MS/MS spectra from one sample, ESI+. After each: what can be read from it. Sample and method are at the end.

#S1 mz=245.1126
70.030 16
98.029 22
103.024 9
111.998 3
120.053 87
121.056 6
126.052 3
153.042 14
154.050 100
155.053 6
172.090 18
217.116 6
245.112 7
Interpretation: Neutral losses: C3H9NO2 to 154.050. Low-mass fragments fit 154.050 C7H8NO3+. It comes off at 176 s.

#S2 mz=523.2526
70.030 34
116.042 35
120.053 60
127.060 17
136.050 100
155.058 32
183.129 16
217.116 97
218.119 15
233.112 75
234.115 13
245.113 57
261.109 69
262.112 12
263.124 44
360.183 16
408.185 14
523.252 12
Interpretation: Low-mass fragments fit 136.050 C6H6N3O+. It comes off at 181 s.

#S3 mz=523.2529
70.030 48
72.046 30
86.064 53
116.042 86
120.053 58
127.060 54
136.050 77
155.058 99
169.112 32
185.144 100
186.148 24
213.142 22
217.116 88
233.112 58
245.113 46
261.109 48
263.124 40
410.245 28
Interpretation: Low-mass fragments fit 136.050 C6H6N3O+. It comes off at 183 s.

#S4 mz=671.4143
120.053 6
126.028 4
171.128 4
195.093 4
199.125 4
217.116 11
245.113 13 C10H17N2O5+
279.157 10
342.172 5 C21H20N5+
360.183 8
376.215 23 C24H28N2O2+•
377.219 5
473.272 100 C20H37N6O7+
474.275 33
475.278 5
Interpretation: Ion formula probably C35H55N6O7+. The call may need more than this one scan. Confidence 0.52. It comes off at 204 s.

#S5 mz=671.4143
70.030 3
120.053 7
126.029 4
171.127 4
195.094 4
199.125 4
217.116 11
245.112 14 C8H15N5O4+•
263.125 3
279.157 10 C12H19N6O2+
342.172 5 C21H20N5+
360.183 9 C21H22N5O+
376.215 23 C24H28N2O2+•
377.218 5
473.272 100 C20H37N6O7+
474.275 32
475.278 5
Interpretation: Ion formula probably C35H55N6O7+. The call may need more than this one scan. Confidence 0.56. It comes off at 206 s.

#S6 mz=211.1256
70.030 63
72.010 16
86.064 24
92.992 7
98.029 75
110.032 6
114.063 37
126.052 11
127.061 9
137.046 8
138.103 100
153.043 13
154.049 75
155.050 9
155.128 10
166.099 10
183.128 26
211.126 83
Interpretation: No confident match or formula. It comes off at 232 s.

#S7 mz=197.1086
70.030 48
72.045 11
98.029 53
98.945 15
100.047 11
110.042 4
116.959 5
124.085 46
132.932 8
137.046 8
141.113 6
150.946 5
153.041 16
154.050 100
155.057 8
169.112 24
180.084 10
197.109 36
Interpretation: No confident match or formula. It comes off at 233 s.

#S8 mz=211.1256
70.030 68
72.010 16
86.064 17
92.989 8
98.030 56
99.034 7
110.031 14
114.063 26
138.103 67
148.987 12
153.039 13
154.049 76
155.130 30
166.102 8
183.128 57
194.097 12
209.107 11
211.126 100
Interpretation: No confident match or formula. It comes off at 233 s.

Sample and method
Species named by the depositors: Skin microbe isolates
MS platform: impact HD
Run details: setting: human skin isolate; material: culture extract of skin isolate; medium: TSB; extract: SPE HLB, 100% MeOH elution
Data set: Human Skin Microbiome Isolates
Tags: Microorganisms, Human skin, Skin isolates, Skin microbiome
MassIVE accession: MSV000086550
